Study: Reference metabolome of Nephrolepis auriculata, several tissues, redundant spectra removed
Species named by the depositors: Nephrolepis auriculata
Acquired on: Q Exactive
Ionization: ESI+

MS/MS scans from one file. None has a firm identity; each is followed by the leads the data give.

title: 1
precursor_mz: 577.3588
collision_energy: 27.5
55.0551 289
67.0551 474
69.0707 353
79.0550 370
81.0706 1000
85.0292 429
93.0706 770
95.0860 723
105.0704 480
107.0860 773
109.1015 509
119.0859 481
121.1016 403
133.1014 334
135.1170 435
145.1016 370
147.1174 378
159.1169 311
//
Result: Tentative formulas, best first: C29H53O11+ (77% of fragment height). If right, neutral C29H52O11, [M+H]+. Fragments with one fitting formula: 107.0860 C8H11+, 93.0706 C7H9+, 81.0706 C6H9+.

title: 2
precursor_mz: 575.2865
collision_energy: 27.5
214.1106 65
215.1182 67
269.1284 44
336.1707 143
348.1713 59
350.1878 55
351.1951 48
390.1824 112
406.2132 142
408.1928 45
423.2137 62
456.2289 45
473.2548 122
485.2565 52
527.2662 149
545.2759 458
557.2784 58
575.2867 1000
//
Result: Neutral losses: H2O to 557.2784.

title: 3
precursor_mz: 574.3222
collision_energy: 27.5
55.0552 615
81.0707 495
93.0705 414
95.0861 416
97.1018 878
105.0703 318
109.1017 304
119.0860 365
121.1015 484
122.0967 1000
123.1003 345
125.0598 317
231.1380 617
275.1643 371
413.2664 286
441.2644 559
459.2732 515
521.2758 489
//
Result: Ion formula probably C28H48NO11+. Estimated probability 0.78.

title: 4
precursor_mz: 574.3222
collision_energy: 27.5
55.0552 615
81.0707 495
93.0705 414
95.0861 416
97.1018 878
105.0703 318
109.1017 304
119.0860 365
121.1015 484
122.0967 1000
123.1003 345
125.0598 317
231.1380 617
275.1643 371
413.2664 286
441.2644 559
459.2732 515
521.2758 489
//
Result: Ion formula probably C28H48NO11+. Estimated probability 0.78.

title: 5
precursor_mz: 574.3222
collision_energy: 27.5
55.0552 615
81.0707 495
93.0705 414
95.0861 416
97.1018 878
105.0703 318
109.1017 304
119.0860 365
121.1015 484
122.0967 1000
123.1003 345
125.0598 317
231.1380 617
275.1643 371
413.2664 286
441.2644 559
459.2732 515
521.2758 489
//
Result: Ion formula probably C28H48NO11+. Estimated probability 0.78.

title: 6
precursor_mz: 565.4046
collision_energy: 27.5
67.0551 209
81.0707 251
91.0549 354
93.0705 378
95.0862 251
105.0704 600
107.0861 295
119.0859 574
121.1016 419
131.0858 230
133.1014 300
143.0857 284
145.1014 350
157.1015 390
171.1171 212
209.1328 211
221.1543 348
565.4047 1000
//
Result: [M+H]+ of C40H52O2; a weak lead is CC(C#CC1=C(C)CC(O)CC1(C)C)=CC=CC(C)=CC=CC=C(C)C=CC=C(C)C#CC1C(C)=CC(O)CC1(C)C or something close to it. Class: Prenol lipids. Estimated probability 0.51.
Candidates, with the chance of each: violaxanthin, CC(C=CC=C(C)C=CC12OC1(C)CC(O)CC2(C)C)=CC=CC=C(C)C=CC=C(C)C=CC12OC1(C)CC(O)CC2(C)C as [M+H-2H2O]+: 5%; CC(C#CC1=C(C)CC(O)CC1(C)C)=CC=CC(C)=CC=CC=C(C)C=CC=C(C)C#CC1C(C)=CC(O)CC1(C)C as [M+H]+: 5%; other: 90%

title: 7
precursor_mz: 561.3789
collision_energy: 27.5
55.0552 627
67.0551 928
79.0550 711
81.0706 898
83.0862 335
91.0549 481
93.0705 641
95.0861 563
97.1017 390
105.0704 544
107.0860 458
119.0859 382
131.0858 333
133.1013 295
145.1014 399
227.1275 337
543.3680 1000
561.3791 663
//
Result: Ion C33H53O7+, likely [M+H]+ of C33H52O7; structure open. Estimated probability 0.74.

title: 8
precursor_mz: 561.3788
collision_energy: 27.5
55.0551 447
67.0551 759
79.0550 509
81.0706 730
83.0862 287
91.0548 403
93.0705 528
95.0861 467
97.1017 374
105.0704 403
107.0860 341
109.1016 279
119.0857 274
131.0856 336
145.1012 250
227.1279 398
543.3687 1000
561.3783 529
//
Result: Fragments: 543.3687 C33H51O6+, 67.0551 C5H7+. Ion C33H53O7+, likely [M+H]+ of C33H52O7; structure open. Estimated probability 0.74.
